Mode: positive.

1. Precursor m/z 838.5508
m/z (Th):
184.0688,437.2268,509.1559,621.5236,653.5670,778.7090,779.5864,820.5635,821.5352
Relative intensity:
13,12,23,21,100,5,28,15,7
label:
-,C20H38O8P+,-,-,C40H77O6+ (loss of C6H4NO4P),-,-,-,-
What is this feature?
Ion formula probably C46H81NO10P+. Class: Glycerophospholipids. tR 2284 s.

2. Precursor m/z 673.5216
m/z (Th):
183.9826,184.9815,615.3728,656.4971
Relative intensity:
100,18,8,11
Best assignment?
Likely inorganic or metal-containing ion. tR 2288 s.

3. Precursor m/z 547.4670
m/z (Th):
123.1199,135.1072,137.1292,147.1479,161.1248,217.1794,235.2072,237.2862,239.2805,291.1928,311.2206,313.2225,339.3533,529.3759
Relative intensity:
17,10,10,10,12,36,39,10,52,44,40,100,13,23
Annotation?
Ion formula probably C35H63O4+. tR 2289 s.

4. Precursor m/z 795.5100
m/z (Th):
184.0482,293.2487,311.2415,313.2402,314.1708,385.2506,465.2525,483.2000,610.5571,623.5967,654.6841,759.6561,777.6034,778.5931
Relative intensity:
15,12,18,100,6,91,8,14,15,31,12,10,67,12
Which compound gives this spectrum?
The ion is C44H76O10P+. A better scan would help confirm this. tR 2293 s.

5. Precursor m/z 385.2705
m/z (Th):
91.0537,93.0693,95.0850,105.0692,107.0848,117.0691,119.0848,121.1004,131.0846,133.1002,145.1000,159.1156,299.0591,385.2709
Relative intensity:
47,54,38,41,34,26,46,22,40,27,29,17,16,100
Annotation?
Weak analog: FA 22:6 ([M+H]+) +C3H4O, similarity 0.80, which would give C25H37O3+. Small ions: 159.1156 C12H15+, 145.1000 C11H13+, 133.1002 C10H13+, 131.0846 C10H11+, 121.1004 C9H13+, 119.0848 C9H11+, 117.0691 C9H9+, 107.0848 C8H11+, 105.0692 C8H9+, 95.0850 C7H11+, 93.0693 C7H9+, 91.0537 C7H7+. Possible markers: 91.0537 (benzyl or tropylium). tR 2296 s.

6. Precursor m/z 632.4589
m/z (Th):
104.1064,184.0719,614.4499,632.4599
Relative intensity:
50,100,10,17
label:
C5H14NO+,C5H15NO4P+,C34H65NO6P+ (loss of H2O),C34H67NO7P+ precursor
What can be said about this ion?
A weak lead: LPC 26:2, C34H66NO7P, [M+H]+. tR 2297 s.

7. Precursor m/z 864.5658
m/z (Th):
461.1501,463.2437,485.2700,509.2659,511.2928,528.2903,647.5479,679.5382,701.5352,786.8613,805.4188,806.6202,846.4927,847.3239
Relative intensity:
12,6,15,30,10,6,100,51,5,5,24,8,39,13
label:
-,-,-,-,-,-,C41H76O3P+,C41H76O5P+ (loss of C7H7NO5),-,-,-,-,-,-
Annotation?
Ion formula probably C48H83NO10P+. A better scan would help confirm this. tR 2299 s.

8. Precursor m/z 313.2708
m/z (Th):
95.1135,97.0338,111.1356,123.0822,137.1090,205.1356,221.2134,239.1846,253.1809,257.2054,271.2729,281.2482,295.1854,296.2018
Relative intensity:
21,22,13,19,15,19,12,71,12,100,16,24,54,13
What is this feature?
The ion is C19H37O3+. A better scan would help confirm this. Some main peaks are unassigned, so the spectrum may be mixed. tR 2300 s.

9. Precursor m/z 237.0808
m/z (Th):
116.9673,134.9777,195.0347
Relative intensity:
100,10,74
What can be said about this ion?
Probably not a sample metabolite as such: calcium adduct ion, CaC8H21O3S+. tR 2302 s.

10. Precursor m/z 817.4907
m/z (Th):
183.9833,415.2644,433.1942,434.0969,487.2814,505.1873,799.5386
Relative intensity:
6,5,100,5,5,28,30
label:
-,C20H40NaO7+,-,-,-,-,-
What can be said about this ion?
Ion formula probably C44H75NaO10P+. tR 2304 s.

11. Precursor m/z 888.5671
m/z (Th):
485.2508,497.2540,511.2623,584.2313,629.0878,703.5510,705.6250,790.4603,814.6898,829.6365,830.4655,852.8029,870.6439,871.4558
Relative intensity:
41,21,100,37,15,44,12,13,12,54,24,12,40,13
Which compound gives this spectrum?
A weak lead: PS 44:8, C50H82NO10P, [M+H]+. tR 2308 s.

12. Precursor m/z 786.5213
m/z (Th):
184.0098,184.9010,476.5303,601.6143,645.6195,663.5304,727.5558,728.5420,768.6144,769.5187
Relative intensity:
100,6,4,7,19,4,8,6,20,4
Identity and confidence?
Ion formula probably C42H77NO10P+. This ion alone may not settle the call. tR 2308 s.

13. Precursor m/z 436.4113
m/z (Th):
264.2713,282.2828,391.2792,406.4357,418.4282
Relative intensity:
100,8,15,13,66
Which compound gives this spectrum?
Ion formula probably C28H54NO2+. Some main peaks are unassigned, so the spectrum may be mixed. tR 2310 s.

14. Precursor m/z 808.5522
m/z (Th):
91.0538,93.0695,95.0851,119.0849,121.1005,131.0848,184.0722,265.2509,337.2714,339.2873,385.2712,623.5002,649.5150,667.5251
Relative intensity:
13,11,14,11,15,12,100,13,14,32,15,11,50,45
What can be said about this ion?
Small ions: 131.0848 C10H11+, 121.1005 C9H13+, 119.0849 C9H11+, 95.0851 C7H11+, 93.0695 C7H9+, 91.0538 C7H7+. tR 2313 s.

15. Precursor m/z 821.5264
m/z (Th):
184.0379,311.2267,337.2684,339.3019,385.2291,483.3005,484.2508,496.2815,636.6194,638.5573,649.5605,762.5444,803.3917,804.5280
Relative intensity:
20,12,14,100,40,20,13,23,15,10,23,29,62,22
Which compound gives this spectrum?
Ion formula probably C46H78O10P+. A better scan would help confirm this. tR 2314 s.

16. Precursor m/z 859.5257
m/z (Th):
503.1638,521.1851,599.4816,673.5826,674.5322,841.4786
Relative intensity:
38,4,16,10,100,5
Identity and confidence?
The ion is C45H80O13P+. A better scan would help confirm this. tR 2315 s.

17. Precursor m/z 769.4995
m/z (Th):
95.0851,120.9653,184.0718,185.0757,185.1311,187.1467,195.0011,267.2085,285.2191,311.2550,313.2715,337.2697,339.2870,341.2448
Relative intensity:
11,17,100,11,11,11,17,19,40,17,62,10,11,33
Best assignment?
Small ions: 95.0851 C7H11+. tR 2319 s.

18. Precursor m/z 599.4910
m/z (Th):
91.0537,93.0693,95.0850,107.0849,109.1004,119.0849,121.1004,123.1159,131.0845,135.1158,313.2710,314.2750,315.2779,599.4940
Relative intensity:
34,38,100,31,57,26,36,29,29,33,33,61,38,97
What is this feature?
Small ions: 135.1158 C10H15+, 131.0845 C10H11+, 123.1159 C9H15+, 121.1004 C9H13+, 119.0849 C9H11+, 109.1004 C8H13+, 107.0849 C8H11+, 95.0850 C7H11+, 93.0693 C7H9+, 91.0537 C7H7+. Possible markers: 91.0537 (benzyl or tropylium). tR 2321 s.

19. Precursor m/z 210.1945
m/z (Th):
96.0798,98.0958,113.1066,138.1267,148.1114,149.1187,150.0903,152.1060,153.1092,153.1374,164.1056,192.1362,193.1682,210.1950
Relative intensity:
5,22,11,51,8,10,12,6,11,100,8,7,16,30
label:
C6H10N+ (loss of C6H14N2),C6H12N+ (loss of C6H12N2),C6H13N2+ (loss of C6H11N),C9H16N+ (loss of C3H8N2),-,-,-,-,-,C9H17N2+ (loss of C3H7N),-,-,C12H21N2+ (loss of NH3),C12H24N3+ precursor
Annotation?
C12H24N3+; most likely C12H23N3 as [M+H]+. No structure assigned. tR 2323 s.

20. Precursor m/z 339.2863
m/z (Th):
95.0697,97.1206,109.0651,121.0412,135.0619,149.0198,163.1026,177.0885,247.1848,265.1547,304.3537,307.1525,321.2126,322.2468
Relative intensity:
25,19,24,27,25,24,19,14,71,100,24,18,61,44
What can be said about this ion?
The ion is C21H39O3+. A better scan would help confirm this. Some main peaks are unassigned, so the spectrum may be mixed. tR 2323 s.

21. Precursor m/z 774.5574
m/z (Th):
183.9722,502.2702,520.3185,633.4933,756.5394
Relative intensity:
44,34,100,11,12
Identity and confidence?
Ion formula probably C42H81NO9P+. tR 2329 s.

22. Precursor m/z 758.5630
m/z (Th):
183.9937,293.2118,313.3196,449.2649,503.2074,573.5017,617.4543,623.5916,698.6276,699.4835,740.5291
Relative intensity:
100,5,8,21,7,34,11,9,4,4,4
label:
-,-,-,C22H42O7P+,-,C41H65O+ (loss of CH16NO7P),-,C40H79O4+ (loss of C2H2NO4P),-,-,-
Which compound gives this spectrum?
Ion formula probably C42H81NO8P+. A better scan would help confirm this. tR 2331 s.

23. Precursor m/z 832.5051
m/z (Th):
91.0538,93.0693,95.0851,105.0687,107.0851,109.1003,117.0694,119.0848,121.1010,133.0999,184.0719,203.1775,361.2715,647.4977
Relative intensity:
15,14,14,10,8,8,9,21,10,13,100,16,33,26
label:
C7H7+,C7H9+,C7H11+,C8H9+,C8H11+,C8H13+,C9H9+,C9H11+,C9H13+,C10H13+,C5H15NO4P+,C15H23+,C23H37O3+,-
What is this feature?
A weak lead: PS 40:8, C46H74NO10P, [M+H]+. tR 2332 s.

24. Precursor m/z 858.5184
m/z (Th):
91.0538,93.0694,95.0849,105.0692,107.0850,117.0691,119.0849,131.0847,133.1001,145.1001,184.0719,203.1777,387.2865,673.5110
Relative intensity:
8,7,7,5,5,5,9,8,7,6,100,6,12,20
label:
C7H7+,C7H9+,C7H11+,C8H9+,C8H11+,C9H9+,C9H11+,C10H11+,C10H13+,C11H13+,C5H15NO4P+,C15H23+,C25H39O3+,-
What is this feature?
C48H77NO10P+; most likely C48H76NO10P as [M+H]+. No structure assigned. tR 2333 s.

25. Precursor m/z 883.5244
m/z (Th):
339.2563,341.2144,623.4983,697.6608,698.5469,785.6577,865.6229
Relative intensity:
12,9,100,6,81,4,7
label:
-,C15H33O8+,-,-,-,-,-
Best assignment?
Probably PI 38:6, C47H79O13P, as [M+H]+. tR 2335 s.

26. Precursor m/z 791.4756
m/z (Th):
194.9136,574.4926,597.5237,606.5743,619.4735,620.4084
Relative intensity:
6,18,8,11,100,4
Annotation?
The ion is C42H73NaO10P+. A better scan would help confirm this. tR 2338 s.

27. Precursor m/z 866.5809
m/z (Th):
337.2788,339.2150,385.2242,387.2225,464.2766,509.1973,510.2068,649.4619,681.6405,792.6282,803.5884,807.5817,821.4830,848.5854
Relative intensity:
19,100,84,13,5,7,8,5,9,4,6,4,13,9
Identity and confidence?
Ion formula probably C48H85NO10P+. A better scan would help confirm this. tR 2339 s.

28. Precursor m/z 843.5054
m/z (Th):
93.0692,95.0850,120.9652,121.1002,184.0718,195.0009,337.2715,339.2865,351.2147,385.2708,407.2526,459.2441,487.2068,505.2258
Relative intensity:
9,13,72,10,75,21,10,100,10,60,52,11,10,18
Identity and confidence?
Small ions: 121.1002 C9H13+, 95.0850 C7H11+, 93.0692 C7H9+. tR 2341 s.

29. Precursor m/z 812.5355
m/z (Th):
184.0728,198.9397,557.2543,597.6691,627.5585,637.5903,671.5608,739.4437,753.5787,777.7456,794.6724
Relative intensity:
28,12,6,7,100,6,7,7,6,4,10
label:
C5H15NO4P+,-,-,-,-,-,-,-,-,-,-
Annotation?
Ion formula probably C44H79NO10P+. Class: Glycerophospholipids. tR 2344 s.

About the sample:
Sample origin: Mus musculus
Preparation in this study: Modified Folch chloroform-methanol-water extraction; lipid layer in methanol; nanoUPLC HSS T3 column, 90 min gradient; Velos Orbitrap, HCD and CID, positive mode.
Sample metadata: strain: C57BL/6J; material: lung; method: LC-MS/MS lipidomics, HSS T3 column, Velos Orbitrap, positive mode
Project: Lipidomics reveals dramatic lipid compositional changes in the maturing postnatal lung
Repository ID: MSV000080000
